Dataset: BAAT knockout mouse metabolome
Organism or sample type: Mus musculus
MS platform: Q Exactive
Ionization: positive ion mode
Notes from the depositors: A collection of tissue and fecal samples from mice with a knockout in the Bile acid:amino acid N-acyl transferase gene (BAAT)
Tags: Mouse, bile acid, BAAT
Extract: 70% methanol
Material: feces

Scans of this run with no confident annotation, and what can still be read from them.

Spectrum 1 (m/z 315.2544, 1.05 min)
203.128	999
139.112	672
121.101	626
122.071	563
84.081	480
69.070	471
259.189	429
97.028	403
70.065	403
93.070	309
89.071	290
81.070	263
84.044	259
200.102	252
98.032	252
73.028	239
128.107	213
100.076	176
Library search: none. No confident formula. Low-mass fragments fit 139.112 C9H15O+, 122.071 C6H8N3+, 100.076 C5H10NO+, 97.028 C5H5O2+, 93.070 C7H9+, 89.071 C3H9N2O+, 84.081 C5H10N+, 84.044 C4H6NO+, 81.070 C6H9+, 73.028 C3H5O2+, 70.065 C4H8N+, 69.070 C5H9+. Commonly read as 84.081 (lysine or pipecolate immonium), 84.044 (glutamate or glutamine fragment), 70.065 (proline immonium), though other structures fit.

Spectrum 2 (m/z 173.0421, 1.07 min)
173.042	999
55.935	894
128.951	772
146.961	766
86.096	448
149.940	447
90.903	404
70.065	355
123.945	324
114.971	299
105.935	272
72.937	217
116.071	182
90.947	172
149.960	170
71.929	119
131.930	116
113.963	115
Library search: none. No confident formula.

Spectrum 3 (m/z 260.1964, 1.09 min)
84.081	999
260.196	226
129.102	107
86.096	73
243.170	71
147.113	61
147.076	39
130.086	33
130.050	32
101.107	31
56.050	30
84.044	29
Tentatively H-Lys-Leu-OH, CC(C)CC(NC(=O)C(N)CCCCN)C(=O)O or a related isomer (C12H25N3O3, [M+H]+). Class: Carboxylic acids and derivatives. Confidence 0.57.
Possible structures for C12H25N3O3 [M+H]+ (probability): H-Lys-Leu-OH, CC(C)CC(NC(=O)C(N)CCCCN)C(=O)O (0.57); Lysyl-Isoleucine, CCC(C)C(NC(=O)C(N)CCCCN)C(=O)O (0.04); not listed (0.39)
Peaks: 84.081 = C5H10N+; 86.096 = C5H12N+; 129.102 = C6H13N2O+; 147.113 = C6H15N2O2+; 243.170 = C12H23N2O3+ (loss of NH3); 260.196 = C12H26N3O3+ precursor
